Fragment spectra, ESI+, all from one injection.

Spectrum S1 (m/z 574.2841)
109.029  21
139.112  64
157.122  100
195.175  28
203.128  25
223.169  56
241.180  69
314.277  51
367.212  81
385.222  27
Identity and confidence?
Ion formula probably C27H44NO12+. Estimated probability 0.81. Elutes at 6.4 min.
Annotated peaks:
  m/z 109.029 C6H5O2+
  m/z 139.112 C9H15O+
  m/z 157.122 C9H17O2+
  m/z 195.175 C13H23O+
  m/z 203.128 C10H19O4+
  m/z 223.169 C14H23O2+
  m/z 241.180 C14H25O3+
  m/z 367.212 C20H31O6+
  m/z 385.222 C20H33O7+

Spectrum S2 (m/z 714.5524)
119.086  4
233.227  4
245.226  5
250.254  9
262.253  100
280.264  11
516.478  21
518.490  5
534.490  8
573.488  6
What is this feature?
Tentatively the lipid HexCer 34:2;O3 (C40H75NO9, [M+H]+). Estimated probability 0.62. Elutes at 6.8 min.
Annotated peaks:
  m/z 119.086 C9H11+
  m/z 233.227 C17H29+
  m/z 245.226 C18H29+
  m/z 250.254 C17H32N+
  m/z 262.253 C18H32N+
  m/z 280.264 C18H34NO+
  m/z 516.478 C34H62NO2+
  m/z 534.490 C34H64NO3+
  m/z 573.488 C37H65O4+

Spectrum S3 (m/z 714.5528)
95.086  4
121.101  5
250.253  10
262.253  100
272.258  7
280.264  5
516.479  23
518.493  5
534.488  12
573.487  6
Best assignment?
Tentatively the lipid HexCer 34:2;O3 (C40H75NO9, [M+H]+). Estimated probability 0.62. Elutes at 6.8 min.
Annotated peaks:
  m/z 121.101 C9H13+
  m/z 250.253 C17H32N+
  m/z 262.253 C18H32N+
  m/z 272.258 C16H34NO2+
  m/z 280.264 C18H34NO+
  m/z 516.479 C34H62NO2+
  m/z 518.493 C34H64NO2+
  m/z 534.488 C34H64NO3+
  m/z 573.487 C37H65O4+

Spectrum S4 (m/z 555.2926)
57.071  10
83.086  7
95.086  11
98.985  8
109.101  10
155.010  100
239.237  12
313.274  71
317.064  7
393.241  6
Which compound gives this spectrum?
Probably LPI 16:0, C25H49O12P, as [M+H-H2O]+. Estimated probability 0.72. Elutes at 6.4 min.
Annotated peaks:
  m/z 57.071 C4H9+
  m/z 83.086 C6H11+
  m/z 95.086 C7H11+
  m/z 98.985 H4O4P+
  m/z 109.101 C8H13+
  m/z 155.010 C3H8O5P+
  m/z 239.237 C16H31O+
  m/z 313.274 C19H37O3+
  m/z 317.064 C9H18O10P+
  m/z 393.241 C19H38O6P+

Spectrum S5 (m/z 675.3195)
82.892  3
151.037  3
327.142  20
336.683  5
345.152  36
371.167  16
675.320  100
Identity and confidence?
Ion formula probably C30H52NaO15+. Likely class: Saccharolipids. Estimated probability 0.82. Elutes at 6.6 min.
Annotated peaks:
  m/z 151.037 C6H8NaO3+
  m/z 327.142 C14H24NaO7+
  m/z 345.152 C14H26NaO8+
  m/z 371.167 C16H28NaO8+
  m/z 675.320 precursor

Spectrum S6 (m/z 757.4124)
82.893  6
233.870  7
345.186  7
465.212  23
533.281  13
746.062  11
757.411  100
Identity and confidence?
Ion formula probably C40H62NaO12+. Elutes at 6.6 min.

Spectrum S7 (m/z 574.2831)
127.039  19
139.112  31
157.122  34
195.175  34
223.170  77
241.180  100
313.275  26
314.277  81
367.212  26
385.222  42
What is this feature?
Ion formula probably C27H44NO12+. Estimated probability 0.81. Elutes at 6.4 min.
Annotated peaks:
  m/z 127.039 C6H7O3+
  m/z 139.112 C9H15O+
  m/z 157.122 C9H17O2+
  m/z 195.175 C13H23O+
  m/z 223.170 C14H23O2+
  m/z 241.180 C14H25O3+
  m/z 313.275 C19H37O3+
  m/z 367.212 C20H31O6+
  m/z 385.222 C20H33O7+

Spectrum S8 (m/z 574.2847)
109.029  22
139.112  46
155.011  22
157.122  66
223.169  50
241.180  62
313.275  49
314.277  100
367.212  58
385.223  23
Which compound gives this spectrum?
Ion formula probably C27H44NO12+. Estimated probability 0.81. Elutes at 6.4 min.
Annotated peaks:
  m/z 109.029 C6H5O2+
  m/z 139.112 C9H15O+
  m/z 157.122 C9H17O2+
  m/z 223.169 C14H23O2+
  m/z 241.180 C14H25O3+
  m/z 313.275 C19H37O3+
  m/z 367.212 C20H31O6+
  m/z 385.223 C20H33O7+

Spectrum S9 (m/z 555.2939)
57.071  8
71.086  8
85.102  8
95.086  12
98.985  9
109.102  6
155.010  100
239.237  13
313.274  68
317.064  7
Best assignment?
Probably LPI 16:0, C25H49O12P, as [M+H-H2O]+. Estimated probability 0.72. Elutes at 6.4 min.
Annotated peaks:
  m/z 57.071 C4H9+
  m/z 71.086 C5H11+
  m/z 85.102 C6H13+
  m/z 95.086 C7H11+
  m/z 98.985 H4O4P+
  m/z 109.102 C8H13+
  m/z 155.010 C3H8O5P+
  m/z 239.237 C16H31O+
  m/z 313.274 C19H37O3+
  m/z 317.064 C9H18O10P+

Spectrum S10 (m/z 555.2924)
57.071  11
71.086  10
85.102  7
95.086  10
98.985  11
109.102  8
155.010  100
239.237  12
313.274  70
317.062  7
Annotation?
Probably LPI 16:0, C25H49O12P, as [M+H-H2O]+. Estimated probability 0.72. Elutes at 6.4 min.
Annotated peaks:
  m/z 57.071 C4H9+
  m/z 71.086 C5H11+
  m/z 85.102 C6H13+
  m/z 95.086 C7H11+
  m/z 98.985 H4O4P+
  m/z 109.102 C8H13+
  m/z 155.010 C3H8O5P+
  m/z 239.237 C16H31O+
  m/z 313.274 C19H37O3+

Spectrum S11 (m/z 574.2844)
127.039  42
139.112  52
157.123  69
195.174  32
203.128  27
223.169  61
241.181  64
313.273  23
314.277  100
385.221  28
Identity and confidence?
Ion formula probably C27H44NO12+. Estimated probability 0.81. Elutes at 6.4 min.
Annotated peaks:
  m/z 127.039 C6H7O3+
  m/z 139.112 C9H15O+
  m/z 157.123 C9H17O2+
  m/z 195.174 C13H23O+
  m/z 203.128 C10H19O4+
  m/z 223.169 C14H23O2+
  m/z 241.181 C14H25O3+
  m/z 313.273 C19H37O3+

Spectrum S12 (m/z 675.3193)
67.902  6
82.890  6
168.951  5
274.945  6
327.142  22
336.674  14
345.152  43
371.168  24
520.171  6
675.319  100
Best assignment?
Ion formula probably C36H42N8NaO4+. The selected precursor is its M+2 isotope peak. Estimated probability 0.64. Elutes at 6.6 min.

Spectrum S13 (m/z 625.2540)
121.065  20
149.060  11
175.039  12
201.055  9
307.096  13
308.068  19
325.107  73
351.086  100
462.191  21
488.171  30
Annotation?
[M+H]+ of C36H36N2O8; probably Grossamide or its isomer, COc1cc(C2Oc3c(OC)cc(C=CC(=O)NCCc4ccc(O)cc4)cc3C2C(=O)NCCc2ccc(O)cc2)ccc1O or a near isomer. Estimated probability 0.86. Elutes at 6.6 min.
Annotated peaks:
  m/z 121.065 C8H9O+
  m/z 149.060 C9H9O2+
  m/z 175.039 C10H7O3+
  m/z 201.055 C12H9O3+
  m/z 308.068 C18H12O5+•
  m/z 325.107 C19H17O5+
  m/z 351.086 C20H15O6+
  m/z 462.191 C27H28NO6+
  m/z 488.171 C28H26NO7+
Possible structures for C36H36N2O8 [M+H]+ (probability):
  0.37 Grossamide or its isomer, COc1cc(C2Oc3c(OC)cc(C=CC(=O)NCCc4ccc(O)cc4)cc3C2C(=O)NCCc2ccc(O)cc2)ccc1O
  0.05 COc1cc(C=C(C(=O)NCCc2ccc(O)cc2)C(=Cc2ccc(O)c(OC)c2)C(=O)NCCc2ccc(O)cc2)ccc1O
  0.03 COc1cc(O)cc(C2Oc3c(OC)cc(C=CC(=O)NCCc4ccc(O)cc4)cc3C2C(=O)NCCc2ccc(O)cc2)c1
  0.55 none of these

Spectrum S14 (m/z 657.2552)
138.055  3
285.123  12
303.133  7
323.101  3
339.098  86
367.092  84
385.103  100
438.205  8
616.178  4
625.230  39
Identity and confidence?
Ion formula probably C35H37N4O9+. Likely class: Tetrapyrroles and derivatives. Estimated probability 0.77. Elutes at 6.4 min.
Annotated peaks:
  m/z 285.123 C16H17N2O3+
  m/z 339.098 C18H15N2O5+
  m/z 367.092 C19H15N2O6+
  m/z 385.103 C19H17N2O7+
  m/z 625.230 C34H33N4O8+ (CH4O lost)

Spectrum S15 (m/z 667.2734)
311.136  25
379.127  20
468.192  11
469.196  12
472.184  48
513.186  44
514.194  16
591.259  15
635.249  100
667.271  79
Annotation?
Ion C35H40N4NaO8+, likely [M+Na]+ of C35H40N4O8; structure open. Estimated probability 0.94. Elutes at 6.6 min.
Annotated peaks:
  m/z 379.127 C19H20N2NaO5+
  m/z 468.192 C28H26N3O4+
  m/z 469.196 C23H30N2NaO7+
  m/z 472.184 C25H27N3NaO5+
  m/z 513.186 C27H28N3NaO6+•
  m/z 514.194 C27H29N3NaO6+
  m/z 591.259 C33H36N4NaO5+ (C2H4O3 lost)
  m/z 635.249 C34H36N4NaO7+ (CH4O lost)
  m/z 667.271 precursor
Possible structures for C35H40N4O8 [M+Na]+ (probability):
  0.25 C=CC1=C(C)C(Cc2[nH]c(C3c4[nH]c(Cc5[nH]c(C=O)c(C)c5CCO)c(C)c4C(=O)C3C(=O)OC)c(CCC(=O)O)c2C)NC1=O
  0.75 none of these

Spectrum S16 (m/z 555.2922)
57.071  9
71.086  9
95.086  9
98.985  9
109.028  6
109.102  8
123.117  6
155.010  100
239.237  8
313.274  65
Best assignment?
Probably LPI 16:0, C25H49O12P, as [M+H-H2O]+. Estimated probability 0.72. Elutes at 6.4 min.
Annotated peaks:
  m/z 57.071 C4H9+
  m/z 71.086 C5H11+
  m/z 95.086 C7H11+
  m/z 98.985 H4O4P+
  m/z 109.028 C6H5O2+
  m/z 109.102 C8H13+
  m/z 123.117 C9H15+
  m/z 155.010 C3H8O5P+
  m/z 239.237 C16H31O+
  m/z 313.274 C19H37O3+

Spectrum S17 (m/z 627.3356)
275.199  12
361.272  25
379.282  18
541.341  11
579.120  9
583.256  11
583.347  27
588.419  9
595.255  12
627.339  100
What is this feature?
Ion formula probably C30H52NaO12+. Elutes at 6.6 min.

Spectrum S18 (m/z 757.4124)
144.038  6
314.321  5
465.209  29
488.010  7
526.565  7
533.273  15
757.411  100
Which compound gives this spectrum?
Ion formula probably C40H62NaO12+. Estimated probability 0.85. Elutes at 6.7 min.
Annotated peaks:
  m/z 465.209 C22H34NaO9+
  m/z 757.411 precursor

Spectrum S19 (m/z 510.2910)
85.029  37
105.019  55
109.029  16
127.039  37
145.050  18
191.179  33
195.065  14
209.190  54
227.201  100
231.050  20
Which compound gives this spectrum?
Candidate ion formulas, none certain: C23H44NO11+ 0.90. If right, neutral C23H40O11, [M+NH4]+. If C23H44NO11+: fragment formulas: 231.050 C9H11O7+, 227.201 C14H27O2+, 209.190 C14H25O+, 195.065 C10H11O4+, 191.179 C14H23+, 145.050 C6H9O4+, 127.039 C6H7O3+, 109.029 C6H5O2+, 105.019 C3H5O4+, 85.029 C4H5O2+. Elutes at 6.4 min.

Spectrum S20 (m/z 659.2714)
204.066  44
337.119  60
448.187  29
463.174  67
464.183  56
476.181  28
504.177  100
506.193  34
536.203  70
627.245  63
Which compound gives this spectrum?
Ion C35H39N4O9+, likely [M+H]+ of C35H38N4O9; structure open. This scan alone may not settle the call. Estimated probability 0.77. Elutes at 6.5 min.
Annotated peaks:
  m/z 204.066 C11H10NO3+
  m/z 337.119 C19H17N2O4+
  m/z 448.187 C25H26N3O5+
  m/z 464.183 C25H26N3O6+
  m/z 476.181 C26H26N3O6+
  m/z 504.177 C27H26N3O7+
  m/z 506.193 C27H28N3O7+
  m/z 536.203 C28H30N3O8+
  m/z 627.245 C34H35N4O8+ (CH4O lost)
Possible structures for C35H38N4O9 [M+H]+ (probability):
  0.11 COC(=O)C1C(=O)c2c([nH]c(Cc3[nH]c(C=O)c(C)c3CCO)c2C)C1c1[nH]c(C=C2NC(=O)C(C3CO3)=C2C)c(C)c1CCC(=O)O (in silico)
  0.89 none of these

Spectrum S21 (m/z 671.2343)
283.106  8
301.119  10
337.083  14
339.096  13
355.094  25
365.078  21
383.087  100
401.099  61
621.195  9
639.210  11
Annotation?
Ion formula probably C35H35N4O10+. Another ion of the same compound would help confirm this. Estimated probability 0.86. Elutes at 6.6 min.
Annotated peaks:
  m/z 301.119 C16H17N2O4+
  m/z 337.083 C18H13N2O5+
  m/z 339.096 C15H17NO8+•
  m/z 365.078 C19H13N2O6+
  m/z 383.087 C19H15N2O7+
  m/z 401.099 C19H17N2O8+
  m/z 639.210 C34H31N4O9+ (CH4O lost)

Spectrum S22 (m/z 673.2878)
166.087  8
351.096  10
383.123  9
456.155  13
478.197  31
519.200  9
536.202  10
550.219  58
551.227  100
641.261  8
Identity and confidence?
Ion C36H41N4O9+, likely [M+H]+ of C36H40N4O9; structure open. Likely class: Tetrapyrroles and derivatives. Estimated probability 0.89. Elutes at 6.5 min.
Annotated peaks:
  m/z 166.087 C9H12NO2+
  m/z 456.155 C26H22N3O5+
  m/z 478.197 C26H28N3O6+
  m/z 536.202 C28H30N3O8+
  m/z 550.219 C29H32N3O8+
  m/z 551.227 C31H35O9+
  m/z 641.261 C35H37N4O8+ (CH4O lost)

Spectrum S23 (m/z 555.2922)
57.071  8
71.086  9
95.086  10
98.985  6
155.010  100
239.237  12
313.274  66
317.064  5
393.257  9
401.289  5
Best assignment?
Probably LPI 16:0, C25H49O12P, as [M+H-H2O]+. Estimated probability 0.72. Elutes at 6.4 min.
Annotated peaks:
  m/z 57.071 C4H9+
  m/z 71.086 C5H11+
  m/z 95.086 C7H11+
  m/z 98.985 H4O4P+
  m/z 155.010 C3H8O5P+
  m/z 239.237 C16H31O+
  m/z 313.274 C19H37O3+
  m/z 317.064 C9H18O10P+
  m/z 393.257 C23H38O3P+

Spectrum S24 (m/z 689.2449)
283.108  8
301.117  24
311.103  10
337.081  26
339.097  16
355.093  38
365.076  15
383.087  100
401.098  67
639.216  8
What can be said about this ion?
Ion C35H37N4O11+, likely [M+H]+ of C35H36N4O11; structure open. Estimated probability 0.86. Elutes at 6.6 min.
Annotated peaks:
  m/z 283.108 C16H15N2O3+
  m/z 301.117 C13H19NO7+•
  m/z 311.103 C17H15N2O4+
  m/z 337.081 C15H15NO8+•
  m/z 339.097 C18H15N2O5+
  m/z 355.093 C18H15N2O6+
  m/z 365.076 C19H13N2O6+
  m/z 383.087 C19H15N2O7+
  m/z 401.098 C19H17N2O8+

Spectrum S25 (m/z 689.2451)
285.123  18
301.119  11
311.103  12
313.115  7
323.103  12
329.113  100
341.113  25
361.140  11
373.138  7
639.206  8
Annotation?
Candidate ion formulas, none certain: C35H37N4O11+ 0.11. Elutes at 6.4 min.

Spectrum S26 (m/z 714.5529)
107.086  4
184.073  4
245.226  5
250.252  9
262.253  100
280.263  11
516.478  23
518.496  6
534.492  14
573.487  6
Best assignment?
Tentatively the lipid HexCer 34:2;O3 (C40H75NO9, [M+H]+). Estimated probability 0.62. Elutes at 6.6 min.
Annotated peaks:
  m/z 107.086 C8H11+
  m/z 245.226 C18H29+
  m/z 262.253 C18H32N+
  m/z 280.263 C18H34NO+
  m/z 516.478 C34H62NO2+
  m/z 518.496 C34H64NO2+
  m/z 573.487 C37H65O4+

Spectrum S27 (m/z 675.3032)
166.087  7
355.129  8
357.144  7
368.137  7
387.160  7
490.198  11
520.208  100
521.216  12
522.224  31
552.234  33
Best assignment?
Candidate ion formulas, none certain: C37H47N4O4S2+ 0.44. Fragments with one fitting formula: 166.087 C9H12NO2+. Elutes at 6.4 min.

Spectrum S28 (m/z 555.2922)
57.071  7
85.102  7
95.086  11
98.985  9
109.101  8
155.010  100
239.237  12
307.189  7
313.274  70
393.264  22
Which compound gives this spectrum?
Probably LPI 16:0, C25H49O12P, as [M+H-H2O]+. Estimated probability 0.71. Elutes at 6.5 min.
Annotated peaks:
  m/z 57.071 C4H9+
  m/z 85.102 C6H13+
  m/z 95.086 C7H11+
  m/z 98.985 H4O4P+
  m/z 109.101 C8H13+
  m/z 155.010 C3H8O5P+
  m/z 239.237 C16H31O+
  m/z 313.274 C19H37O3+
  m/z 393.264 C23H37O5+

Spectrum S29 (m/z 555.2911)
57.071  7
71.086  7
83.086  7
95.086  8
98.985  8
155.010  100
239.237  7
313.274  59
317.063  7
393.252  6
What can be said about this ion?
Probably LPI 16:0, C25H49O12P, as [M+H-H2O]+. Estimated probability 0.71. Elutes at 6.5 min.
Annotated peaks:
  m/z 57.071 C4H9+
  m/z 71.086 C5H11+
  m/z 83.086 C6H11+
  m/z 95.086 C7H11+
  m/z 98.985 H4O4P+
  m/z 155.010 C3H8O5P+
  m/z 239.237 C16H31O+
  m/z 313.274 C19H37O3+
  m/z 317.063 C9H18O10P+

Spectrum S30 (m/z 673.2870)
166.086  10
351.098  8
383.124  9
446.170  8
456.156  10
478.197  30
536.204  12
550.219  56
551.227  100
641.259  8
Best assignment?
Ion C36H41N4O9+, likely [M+H]+ of C36H40N4O9; structure open. Estimated probability 0.90. Elutes at 6.5 min.
Annotated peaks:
  m/z 166.086 C9H12NO2+
  m/z 351.098 C19H15N2O5+
  m/z 383.124 C20H19N2O6+
  m/z 456.156 C26H22N3O5+
  m/z 478.197 C26H28N3O6+
  m/z 536.204 C28H30N3O8+
  m/z 550.219 C29H32N3O8+

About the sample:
Study organism: Viridiplantae
Mass spectrometer: Orbitrap Fusion
Study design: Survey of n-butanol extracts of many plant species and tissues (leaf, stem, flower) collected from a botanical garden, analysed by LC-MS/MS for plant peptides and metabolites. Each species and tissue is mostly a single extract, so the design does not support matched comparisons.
Setting: botanical garden, adult live plants
Data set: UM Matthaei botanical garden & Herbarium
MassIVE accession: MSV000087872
